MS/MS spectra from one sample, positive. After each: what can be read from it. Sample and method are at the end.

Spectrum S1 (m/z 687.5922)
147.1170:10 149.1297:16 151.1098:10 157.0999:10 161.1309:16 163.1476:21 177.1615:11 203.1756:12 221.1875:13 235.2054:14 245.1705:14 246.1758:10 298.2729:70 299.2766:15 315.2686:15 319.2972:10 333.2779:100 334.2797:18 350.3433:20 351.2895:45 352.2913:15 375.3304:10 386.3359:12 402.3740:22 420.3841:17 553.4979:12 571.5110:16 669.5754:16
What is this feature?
No confident match or formula. tR 7.0 min.

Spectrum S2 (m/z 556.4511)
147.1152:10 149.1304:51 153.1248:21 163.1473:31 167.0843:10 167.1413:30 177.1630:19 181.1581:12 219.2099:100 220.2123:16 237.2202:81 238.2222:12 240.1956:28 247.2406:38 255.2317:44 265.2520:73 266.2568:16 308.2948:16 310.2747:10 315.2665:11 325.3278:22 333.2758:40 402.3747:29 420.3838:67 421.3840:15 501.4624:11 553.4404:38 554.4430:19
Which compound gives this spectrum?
Unassigned. tR 6.9 min.

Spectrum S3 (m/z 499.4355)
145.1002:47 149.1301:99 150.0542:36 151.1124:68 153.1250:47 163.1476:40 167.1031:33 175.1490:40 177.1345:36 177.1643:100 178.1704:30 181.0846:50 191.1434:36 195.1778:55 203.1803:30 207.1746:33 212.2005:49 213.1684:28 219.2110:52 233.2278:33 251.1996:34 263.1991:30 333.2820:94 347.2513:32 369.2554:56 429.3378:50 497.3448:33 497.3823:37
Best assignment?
Main product ions: 263.1991 C17H27O2+, 251.1996 C16H27O2+, 219.2110 C16H27+, 207.1746 C14H23O+, 191.1434 C13H19O+. Ion formula probably C30H59O5+. Some main peaks are unassigned, so the spectrum may be mixed. tR 6.6 min.

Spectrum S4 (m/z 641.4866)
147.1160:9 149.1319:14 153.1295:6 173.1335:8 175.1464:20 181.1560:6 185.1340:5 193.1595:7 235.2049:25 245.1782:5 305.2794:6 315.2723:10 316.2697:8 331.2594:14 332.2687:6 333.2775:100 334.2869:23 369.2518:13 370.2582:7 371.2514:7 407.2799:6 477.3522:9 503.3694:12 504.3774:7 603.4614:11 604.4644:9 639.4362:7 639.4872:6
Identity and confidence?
Unassigned. tR 7.2 min.

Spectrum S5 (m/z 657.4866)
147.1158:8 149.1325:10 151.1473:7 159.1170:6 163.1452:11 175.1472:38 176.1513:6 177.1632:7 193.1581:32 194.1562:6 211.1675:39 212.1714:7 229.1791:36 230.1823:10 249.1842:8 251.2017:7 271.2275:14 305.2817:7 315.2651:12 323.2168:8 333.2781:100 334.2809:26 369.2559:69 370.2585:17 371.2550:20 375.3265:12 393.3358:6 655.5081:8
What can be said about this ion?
By mass alone: 159.1170 C12H15+, 151.1473 C11H19+. tR 7.2 min.

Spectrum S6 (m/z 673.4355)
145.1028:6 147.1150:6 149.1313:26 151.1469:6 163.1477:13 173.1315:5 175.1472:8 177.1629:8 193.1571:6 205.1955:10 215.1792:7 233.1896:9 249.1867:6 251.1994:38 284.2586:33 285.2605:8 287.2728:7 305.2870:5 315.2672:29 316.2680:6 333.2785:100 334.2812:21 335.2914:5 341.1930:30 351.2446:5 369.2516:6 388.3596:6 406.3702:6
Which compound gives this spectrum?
By mass alone: 173.1315 C13H17+. tR 6.7 min.

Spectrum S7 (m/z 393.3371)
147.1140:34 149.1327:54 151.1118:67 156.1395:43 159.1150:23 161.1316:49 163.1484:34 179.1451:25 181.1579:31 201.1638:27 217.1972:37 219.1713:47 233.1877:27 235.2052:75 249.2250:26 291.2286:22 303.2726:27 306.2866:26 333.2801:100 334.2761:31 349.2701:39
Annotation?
Unknown. tR 6.9 min.

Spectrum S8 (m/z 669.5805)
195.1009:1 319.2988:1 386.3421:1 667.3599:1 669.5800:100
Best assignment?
Fragments: 319.2988 C22H39O+, 195.1009 C11H15O3+. Ion formula probably C44H77O4+. tR 11.0 min.

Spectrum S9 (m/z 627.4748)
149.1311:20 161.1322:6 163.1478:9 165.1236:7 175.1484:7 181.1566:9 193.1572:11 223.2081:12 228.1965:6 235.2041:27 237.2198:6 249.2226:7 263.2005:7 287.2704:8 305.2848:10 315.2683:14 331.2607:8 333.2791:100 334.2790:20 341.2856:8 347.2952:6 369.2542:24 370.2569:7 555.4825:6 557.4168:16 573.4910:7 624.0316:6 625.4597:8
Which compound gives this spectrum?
No annotation. tR 6.7 min.

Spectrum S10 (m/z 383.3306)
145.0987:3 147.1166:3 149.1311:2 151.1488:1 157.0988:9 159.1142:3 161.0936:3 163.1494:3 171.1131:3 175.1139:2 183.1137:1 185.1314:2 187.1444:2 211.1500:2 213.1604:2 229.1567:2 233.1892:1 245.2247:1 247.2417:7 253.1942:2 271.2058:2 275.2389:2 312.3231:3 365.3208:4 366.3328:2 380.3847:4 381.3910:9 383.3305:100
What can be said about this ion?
Peaks explained: 365.3208 C27H41+, 247.2417 C18H31+. C27H43O+; most likely C27H42O as [M+H]+. No structure assigned. tR 6.8 min.

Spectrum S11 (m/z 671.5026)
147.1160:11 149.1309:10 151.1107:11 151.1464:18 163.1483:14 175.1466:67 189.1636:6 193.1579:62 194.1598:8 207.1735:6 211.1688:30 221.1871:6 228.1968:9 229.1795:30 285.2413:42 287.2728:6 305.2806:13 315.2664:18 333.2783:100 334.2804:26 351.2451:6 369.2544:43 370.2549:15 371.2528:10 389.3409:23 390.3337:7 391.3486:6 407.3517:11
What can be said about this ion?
Unassigned. tR 7.4 min.

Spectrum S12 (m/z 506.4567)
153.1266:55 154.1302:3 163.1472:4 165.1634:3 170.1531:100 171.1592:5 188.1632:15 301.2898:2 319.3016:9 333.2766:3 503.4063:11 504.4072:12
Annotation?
Fragment formulas: 188.1632 C10H22NO2+, 170.1531 C10H20NO+. Probably Cer 32:3;O2, C32H59NO3, as [M+H]+. tR 6.9 min.

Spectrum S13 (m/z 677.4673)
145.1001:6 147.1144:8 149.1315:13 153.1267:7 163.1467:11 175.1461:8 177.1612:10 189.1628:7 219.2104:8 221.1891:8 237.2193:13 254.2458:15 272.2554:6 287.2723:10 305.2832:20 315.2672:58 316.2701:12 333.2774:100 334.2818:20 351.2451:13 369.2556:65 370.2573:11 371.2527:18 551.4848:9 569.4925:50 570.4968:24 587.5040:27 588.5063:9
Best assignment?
No annotation. tR 7.0 min.

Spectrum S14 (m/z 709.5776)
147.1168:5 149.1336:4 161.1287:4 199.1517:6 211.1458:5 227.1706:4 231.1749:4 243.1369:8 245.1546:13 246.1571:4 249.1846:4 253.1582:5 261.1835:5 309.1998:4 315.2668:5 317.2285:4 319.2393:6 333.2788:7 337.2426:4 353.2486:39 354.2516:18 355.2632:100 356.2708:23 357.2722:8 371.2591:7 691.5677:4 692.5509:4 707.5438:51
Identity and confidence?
Fragment formulas: 371.2591 C24H35O3+, 355.2632 C24H35O2+, 243.1369 C16H19O2+. C46H77O5+; most likely C46H76O5 as [M+H]+. No structure assigned. Class: Steroids and steroid derivatives. tR 7.0 min.
Structure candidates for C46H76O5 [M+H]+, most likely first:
- 0.36 CCCCCC=CCC=CCC=CCCCCCCCCC(=O)OC1CCC2(C)C(CCC3C2CC(O)C2(C)C(C(C)CCC(=O)O)CCC32)C1
- 0.64 not listed

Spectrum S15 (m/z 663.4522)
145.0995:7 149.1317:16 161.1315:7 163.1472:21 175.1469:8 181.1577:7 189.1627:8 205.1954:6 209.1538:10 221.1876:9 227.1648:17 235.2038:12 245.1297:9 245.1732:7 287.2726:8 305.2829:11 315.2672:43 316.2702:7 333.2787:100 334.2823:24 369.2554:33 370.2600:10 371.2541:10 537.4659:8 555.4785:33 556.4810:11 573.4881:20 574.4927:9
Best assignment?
No confident match or formula. tR 6.7 min.

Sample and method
MS platform: maXis
Material: synthetic acyl ester mixture with fatty acid C22:2
Run type: standard
Method: LC-MS/MS, maXis Q-ToF, positive mode
Dataset: Synthetic mixtures of acyl esters
Accession: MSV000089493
